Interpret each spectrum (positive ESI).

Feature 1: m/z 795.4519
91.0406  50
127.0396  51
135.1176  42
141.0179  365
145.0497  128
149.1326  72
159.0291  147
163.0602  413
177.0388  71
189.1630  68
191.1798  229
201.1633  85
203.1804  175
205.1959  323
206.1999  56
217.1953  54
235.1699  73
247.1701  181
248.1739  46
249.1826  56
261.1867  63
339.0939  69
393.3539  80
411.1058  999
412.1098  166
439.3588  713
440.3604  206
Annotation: Ion formula C42H67O14+; adduct and structure open. Likely class: Prenol lipids. Confidence 1.00. RT 6.3 min.
Peaks: 439.3588 = C30H47O2+; 339.0939 = C12H19O11+; 247.1701 = C16H23O2+; 235.1699 = C15H23O2+; 217.1953 = C16H25+; 205.1959 = C15H25+; 203.1804 = C15H23+; 201.1633 = C15H21+; 191.1798 = C14H23+; 177.0388 = C6H9O6+; 163.0602 = C6H11O5+; 159.0291 = C6H7O5+; 149.1326 = C11H17+; 145.0497 = C6H9O4+; 141.0179 = C6H5O4+; 135.1176 = C10H15+; 127.0396 = C6H7O3+

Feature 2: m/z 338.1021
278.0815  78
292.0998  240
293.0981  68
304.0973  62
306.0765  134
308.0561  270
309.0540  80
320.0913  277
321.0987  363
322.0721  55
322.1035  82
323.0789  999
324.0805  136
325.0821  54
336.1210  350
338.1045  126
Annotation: Ion formula probably C19H16NO5+. Confidence 0.76. RT 5.4 min.
Peaks: 338.1045 = C19H16NO5+ precursor; 323.0789 = C18H13NO5+•; 322.0721 = C18H12NO5+ (loss of CH4); 320.0913 = C19H14NO4+ (loss of H2O); 308.0561 = C17H10NO5+ (loss of C2H6); 306.0765 = C18H12NO4+ (loss of CH4O); 278.0815 = C17H12NO3+ (loss of C2H4O2)

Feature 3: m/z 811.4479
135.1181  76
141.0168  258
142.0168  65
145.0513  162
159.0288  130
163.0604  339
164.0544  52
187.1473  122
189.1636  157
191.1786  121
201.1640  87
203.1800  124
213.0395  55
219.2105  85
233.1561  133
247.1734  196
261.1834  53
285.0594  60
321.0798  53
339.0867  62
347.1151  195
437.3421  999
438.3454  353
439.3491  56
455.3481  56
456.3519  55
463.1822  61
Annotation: [M+H]+ of C42H66O15; a weak lead is CC1(C)CCC2(C(=O)O)CCC3(C)C(=CCC4C5(C)CCC(OC6OC(C(=O)O)C(O)C(O)C6OC6OC(CO)C(O)C(O)C6O)C(C)(CO)C5CCC43C)C2C1 or something close to it. Likely class: Prenol lipids. Confidence 0.50. RT 5.6 min.
Peaks: 463.1822 = C20H31O12+; 437.3421 = C30H45O2+; 339.0867 = C19H15O6+; 219.2105 = C16H27+; 213.0395 = C9H9O6+; 203.1800 = C15H23+; 201.1640 = C15H21+; 189.1636 = C14H21+; 163.0604 = C6H11O5+; 159.0288 = C6H7O5+
Structure candidates for C42H66O15 [M+H]+, most likely first: Spinasaponin B, CC1(C)CCC2(C(=O)O)CCC3(C)C(=CCC4C5(C)CCC(OC6OC(C(=O)O)C(O)C(OC7OC(CO)C(O)C(O)C7O)C6O)C(C)(CO)C5CCC43C)C2C1: 0.22; CC1(C)CCC2(C(=O)O)CCC3(C)C(=CCC4C5(C)CCC(OC6OC(C(=O)O)C(O)C(O)C6OC6OC(CO)C(O)C(O)C6O)C(C)(CO)C5CCC43C)C2C1: 0.15; Azukisaponin III, CC1(C(=O)O)CCC2(C)CCC3(C)C(=CCC4C5(C)CCC(OC6OC(C(=O)O)C(O)C(O)C6OC6OC(CO)C(O)C(O)C6O)C(C)(CO)C5CCC43C)C2C1: 0.11; none of these: 0.52

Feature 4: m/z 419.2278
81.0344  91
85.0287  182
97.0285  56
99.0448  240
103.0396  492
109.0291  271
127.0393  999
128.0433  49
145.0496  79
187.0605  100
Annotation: Ion formula probably C20H35O9+. Confidence 0.60. RT 5.0 min.
Peaks: 187.0605 = C8H11O5+; 145.0496 = C6H9O4+; 127.0393 = C6H7O3+; 109.0291 = C6H5O2+; 103.0396 = C4H7O3+; 99.0448 = C5H7O2+; 97.0285 = C5H5O2+; 85.0287 = C4H5O2+; 81.0344 = C5H5O+
Structure candidates for C20H36O10 [M+H-H2O]+, most likely first: CCCCCC(CC)OC1OC(COC(=O)CC(C)(O)CC(=O)O)C(O)C(O)C1O: 0.24; none of these: 0.76

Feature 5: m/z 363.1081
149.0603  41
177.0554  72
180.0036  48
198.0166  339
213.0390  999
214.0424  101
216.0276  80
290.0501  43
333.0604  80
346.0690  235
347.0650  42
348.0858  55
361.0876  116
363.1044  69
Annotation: [M+H]+ of C18H18O8; a weak lead is COc1ccc(C2CC(=O)c3c(OC)c(O)c(OC)c(O)c3O2)cc1O or something close to it. Confidence 0.51. RT 4.9 min.
Peaks: 363.1044 = C18H19O8+ precursor; 333.0604 = C16H13O8+ (loss of C2H6); 213.0390 = C9H9O6+; 198.0166 = C8H6O6+•; 177.0554 = C10H9O3+; 149.0603 = C9H9O2+
Structure candidates for C18H18O8 [M+H]+, most likely first: COc1cc(C2CC(=O)c3c(O)c(OC)c(O)c(OC)c3O2)ccc1O (in silico): 0.08; COc1ccc(O)cc1C1CC(=O)c2c(O)c(OC)c(O)c(OC)c2O1: 0.05; COc1ccc(C2CC(=O)c3c(OC)c(O)c(OC)c(O)c3O2)cc1O: 0.04; none of these: 0.83

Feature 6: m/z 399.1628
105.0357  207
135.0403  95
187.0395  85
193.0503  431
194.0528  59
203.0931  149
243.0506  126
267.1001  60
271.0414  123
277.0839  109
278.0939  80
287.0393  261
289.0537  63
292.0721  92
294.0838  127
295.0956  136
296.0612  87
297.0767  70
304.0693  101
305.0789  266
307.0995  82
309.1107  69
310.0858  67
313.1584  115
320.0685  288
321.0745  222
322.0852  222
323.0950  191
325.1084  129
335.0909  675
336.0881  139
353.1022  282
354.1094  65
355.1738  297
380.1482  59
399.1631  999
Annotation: Ion formula C17H28NaO9+; adduct and structure open. A better scan would help confirm this. Some main peaks are unassigned, so the spectrum may be mixed. RT 4.8 min.

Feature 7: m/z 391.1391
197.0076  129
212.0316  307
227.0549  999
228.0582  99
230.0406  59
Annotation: Ion formula probably C20H23O8+. Confidence 0.70. RT 6.0 min.
Peaks: 227.0549 = C10H11O6+; 212.0316 = C9H8O6+•; 197.0076 = C8H5O6+

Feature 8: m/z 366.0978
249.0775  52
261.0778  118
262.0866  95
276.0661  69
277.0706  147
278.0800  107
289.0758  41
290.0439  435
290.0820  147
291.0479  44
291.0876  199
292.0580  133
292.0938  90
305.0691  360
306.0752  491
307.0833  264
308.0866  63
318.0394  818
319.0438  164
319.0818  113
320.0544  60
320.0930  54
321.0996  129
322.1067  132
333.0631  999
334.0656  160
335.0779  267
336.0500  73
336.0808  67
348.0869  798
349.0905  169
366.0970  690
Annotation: C20H16NO6+; most likely C20H15NO6 as [M+H]+. No structure assigned. Confidence 0.84. RT 4.9 min.
Peaks: 366.0970 = C20H16NO6+ precursor; 348.0869 = C20H14NO5+ (loss of H2O); 336.0500 = C18H10NO6+ (loss of C2H6); 333.0631 = C19H11NO5+•; 321.0996 = C19H15NO4+•; 320.0930 = C19H14NO4+ (loss of CH2O2); 305.0691 = C18H11NO4+•; 290.0820 = C18H12NO3+ (loss of C2H4O3); 277.0706 = C14H13O6+ (loss of C6H3N); 276.0661 = C17H10NO3+ (loss of C3H6O3); 262.0866 = C17H12NO2+

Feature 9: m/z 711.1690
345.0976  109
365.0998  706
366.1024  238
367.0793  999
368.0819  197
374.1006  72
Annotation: Ion formula probably C36H32NaO14+. Confidence 0.83. RT 5.8 min.
Peaks: 367.0793 = C18H16NaO7+; 365.0998 = C19H18NaO6+; 345.0976 = C18H17O7+

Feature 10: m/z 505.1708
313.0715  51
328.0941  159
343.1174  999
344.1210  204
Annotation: C25H29O11+; most likely C25H28O11 as [M+H]+. No structure assigned. Confidence 0.80. RT 4.7 min.
Peaks: 343.1174 = C19H19O6+; 328.0941 = C18H16O6+•; 313.0715 = C17H13O6+

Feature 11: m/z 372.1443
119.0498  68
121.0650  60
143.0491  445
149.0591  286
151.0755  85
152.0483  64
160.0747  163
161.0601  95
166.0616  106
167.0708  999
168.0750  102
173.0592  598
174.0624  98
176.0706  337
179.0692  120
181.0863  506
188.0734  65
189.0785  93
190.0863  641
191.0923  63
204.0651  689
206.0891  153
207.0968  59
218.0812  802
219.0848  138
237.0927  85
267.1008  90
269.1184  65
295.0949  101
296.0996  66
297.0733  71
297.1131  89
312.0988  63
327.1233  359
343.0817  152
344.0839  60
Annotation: Ion formula probably C20H22NO6+. Confidence 0.85. RT 5.4 min.
Peaks: 327.1233 = C19H19O5+ (loss of CH3NO); 297.1131 = C18H17O4+ (loss of C2H5NO2); 269.1184 = C17H17O3+; 218.0812 = C12H12NO3+; 204.0651 = C11H10NO3+; 190.0863 = C11H12NO2+; 181.0863 = C10H13O3+; 176.0706 = C10H10NO2+; 173.0592 = C11H9O2+; 167.0708 = C9H11O3+; 161.0601 = C10H9O2+; 151.0755 = C9H11O2+; 149.0591 = C9H9O2+; 143.0491 = C10H7O+; 121.0650 = C8H9O+; 119.0498 = C8H7O+

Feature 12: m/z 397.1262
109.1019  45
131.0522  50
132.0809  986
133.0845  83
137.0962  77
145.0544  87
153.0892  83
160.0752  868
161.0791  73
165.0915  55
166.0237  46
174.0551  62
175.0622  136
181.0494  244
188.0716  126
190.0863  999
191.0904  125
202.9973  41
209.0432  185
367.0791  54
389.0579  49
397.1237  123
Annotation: Ion formula C20H22NaO7+; adduct and structure open. Another ion of the same compound would help confirm this. Some main peaks are unassigned, so the spectrum may be mixed. RT 5.6 min.

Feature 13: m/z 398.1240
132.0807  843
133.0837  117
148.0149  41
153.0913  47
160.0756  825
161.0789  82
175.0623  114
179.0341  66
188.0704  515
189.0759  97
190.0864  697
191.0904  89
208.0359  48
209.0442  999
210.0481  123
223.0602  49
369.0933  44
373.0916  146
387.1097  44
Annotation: C21H20NO7+; most likely C21H19NO7 as [M+H]+. No structure assigned. Confidence 0.76. RT 5.7 min.
Peaks: 223.0602 = C11H11O5+; 209.0442 = C10H9O5+; 190.0864 = C11H12NO2+; 188.0704 = C11H10NO2+; 179.0341 = C9H7O4+; 175.0623 = C10H9NO2+•; 160.0756 = C10H10NO+; 153.0913 = C9H13O2+; 132.0807 = C9H10N+

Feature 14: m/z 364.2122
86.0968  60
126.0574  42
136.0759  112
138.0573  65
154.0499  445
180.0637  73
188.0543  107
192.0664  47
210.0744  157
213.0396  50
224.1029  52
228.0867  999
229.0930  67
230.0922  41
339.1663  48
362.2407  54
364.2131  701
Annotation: Ranked ion formulas (unconfirmed): C20H30NO5+ 0.71. Under C20H30NO5+: main product ions: 228.0867 C10H14NO5+, 192.0664 C10H10NO3+, 154.0499 C7H8NO3+, 136.0759 C8H10NO+, 86.0968 C5H12N+. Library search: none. RT 4.8 min.

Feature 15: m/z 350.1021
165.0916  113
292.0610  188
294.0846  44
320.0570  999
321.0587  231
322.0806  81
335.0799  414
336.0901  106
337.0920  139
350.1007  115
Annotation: Ranked ion formulas (unconfirmed): C20H16NO5+ 0.74. Under C20H16NO5+: peaks explained: 320.0570 C18H10NO5+, 292.0610 C17H10NO4+. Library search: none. RT 6.2 min.

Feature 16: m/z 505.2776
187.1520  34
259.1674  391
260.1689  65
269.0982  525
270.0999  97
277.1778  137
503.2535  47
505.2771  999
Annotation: Ion formula probably C26H42NaO8+. RT 6.1 min.

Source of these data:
Source given for the study: food metagenome
Mass spectrometer: maXis
Run details: material: Tea_herbal; setting: solid material, frozen; food category: food_source_plant; extract: ethanol-water (19:1); method: C18 reverse phase UHPLC, ESI positive, Bruker maXis impact HD
Project: GFOP - Food - Beverage - Data set 1
